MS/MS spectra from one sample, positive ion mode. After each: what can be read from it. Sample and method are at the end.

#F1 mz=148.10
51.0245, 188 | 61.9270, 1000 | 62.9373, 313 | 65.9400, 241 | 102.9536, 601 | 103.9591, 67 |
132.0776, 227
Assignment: Reads as inorganic or metal-containing ion. Estimated probability 0.80. Observed at 1013 s.

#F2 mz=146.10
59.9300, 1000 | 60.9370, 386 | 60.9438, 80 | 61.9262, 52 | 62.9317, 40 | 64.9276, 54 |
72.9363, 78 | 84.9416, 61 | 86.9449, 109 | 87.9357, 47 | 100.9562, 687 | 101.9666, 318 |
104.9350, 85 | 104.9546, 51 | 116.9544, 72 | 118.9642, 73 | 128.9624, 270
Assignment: Reads as inorganic or metal-containing ion. Estimated probability 0.80. Observed at 1014 s.

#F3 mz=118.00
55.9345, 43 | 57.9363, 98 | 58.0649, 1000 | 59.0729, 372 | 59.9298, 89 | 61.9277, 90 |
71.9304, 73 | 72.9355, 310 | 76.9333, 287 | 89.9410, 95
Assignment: Reads as inorganic or metal-containing ion. This scan alone may not settle the call. Estimated probability 0.78. Observed at 1014 s.

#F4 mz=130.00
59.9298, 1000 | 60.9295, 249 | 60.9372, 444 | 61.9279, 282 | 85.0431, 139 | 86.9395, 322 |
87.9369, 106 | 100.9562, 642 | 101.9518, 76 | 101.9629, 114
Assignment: Reads as inorganic or metal-containing ion. Estimated probability 0.80. Observed at 1014 s.

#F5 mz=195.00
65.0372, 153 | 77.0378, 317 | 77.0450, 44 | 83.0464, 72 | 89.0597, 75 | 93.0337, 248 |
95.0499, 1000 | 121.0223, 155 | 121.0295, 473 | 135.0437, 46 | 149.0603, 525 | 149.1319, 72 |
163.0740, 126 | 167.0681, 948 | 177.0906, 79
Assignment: Unassigned. Observed at 1015 s.

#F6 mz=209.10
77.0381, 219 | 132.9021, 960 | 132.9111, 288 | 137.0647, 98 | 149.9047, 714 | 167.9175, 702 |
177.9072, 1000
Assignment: Reads as inorganic or metal-containing ion. Estimated probability 0.80. Observed at 1015 s.

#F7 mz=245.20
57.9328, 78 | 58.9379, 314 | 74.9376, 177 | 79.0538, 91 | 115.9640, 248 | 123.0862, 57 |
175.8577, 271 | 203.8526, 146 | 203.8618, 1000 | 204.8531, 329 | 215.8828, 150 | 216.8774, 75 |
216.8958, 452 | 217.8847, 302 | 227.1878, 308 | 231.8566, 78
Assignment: Reads as inorganic or metal-containing ion. This scan alone may not settle the call. Estimated probability 0.78. Observed at 1015 s.

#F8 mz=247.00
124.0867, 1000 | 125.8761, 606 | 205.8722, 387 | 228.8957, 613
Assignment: Reads as inorganic or metal-containing ion. This scan alone may not settle the call. Estimated probability 0.78. Observed at 1015 s.

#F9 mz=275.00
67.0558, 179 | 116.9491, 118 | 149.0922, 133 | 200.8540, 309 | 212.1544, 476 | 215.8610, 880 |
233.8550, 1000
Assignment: Reads as inorganic or metal-containing ion. Estimated probability 0.80. Observed at 1015 s.

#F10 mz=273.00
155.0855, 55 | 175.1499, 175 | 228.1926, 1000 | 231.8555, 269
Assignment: Reads as inorganic or metal-containing ion. This scan alone may not settle the call. Estimated probability 0.78. Observed at 1015 s.

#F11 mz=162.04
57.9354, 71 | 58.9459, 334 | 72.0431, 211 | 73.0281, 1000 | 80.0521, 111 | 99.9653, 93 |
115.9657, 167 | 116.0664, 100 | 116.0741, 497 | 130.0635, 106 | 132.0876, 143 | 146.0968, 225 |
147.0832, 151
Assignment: Not annotated. Observed at 1015 s.

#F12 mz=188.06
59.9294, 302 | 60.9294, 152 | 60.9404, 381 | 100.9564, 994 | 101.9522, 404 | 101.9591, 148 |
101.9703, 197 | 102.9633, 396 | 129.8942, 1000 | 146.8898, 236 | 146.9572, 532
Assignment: Reads as inorganic or metal-containing ion. Estimated probability 0.80. Observed at 1016 s.

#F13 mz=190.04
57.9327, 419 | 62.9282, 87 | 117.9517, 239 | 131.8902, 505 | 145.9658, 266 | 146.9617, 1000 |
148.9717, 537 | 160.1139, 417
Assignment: Reads as inorganic or metal-containing ion. This scan alone may not settle the call. Estimated probability 0.78. Observed at 1016 s.

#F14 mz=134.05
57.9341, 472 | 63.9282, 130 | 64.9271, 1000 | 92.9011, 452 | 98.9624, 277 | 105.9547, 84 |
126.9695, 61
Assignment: Reads as inorganic or metal-containing ion. Estimated probability 0.80. Observed at 1016 s.

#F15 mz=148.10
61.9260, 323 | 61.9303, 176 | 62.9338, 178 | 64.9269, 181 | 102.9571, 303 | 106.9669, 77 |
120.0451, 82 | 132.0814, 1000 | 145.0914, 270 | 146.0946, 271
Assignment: Reads as inorganic or metal-containing ion. This scan alone may not settle the call. Estimated probability 0.78. Observed at 1016 s.

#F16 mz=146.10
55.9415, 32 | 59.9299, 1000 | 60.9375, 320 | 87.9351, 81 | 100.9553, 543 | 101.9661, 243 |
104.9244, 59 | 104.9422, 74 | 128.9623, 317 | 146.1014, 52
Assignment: Reads as inorganic or metal-containing ion. Estimated probability 0.80. Observed at 1016 s.

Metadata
Instrument: ABI Sciex 5600 TripleTOF
Sample: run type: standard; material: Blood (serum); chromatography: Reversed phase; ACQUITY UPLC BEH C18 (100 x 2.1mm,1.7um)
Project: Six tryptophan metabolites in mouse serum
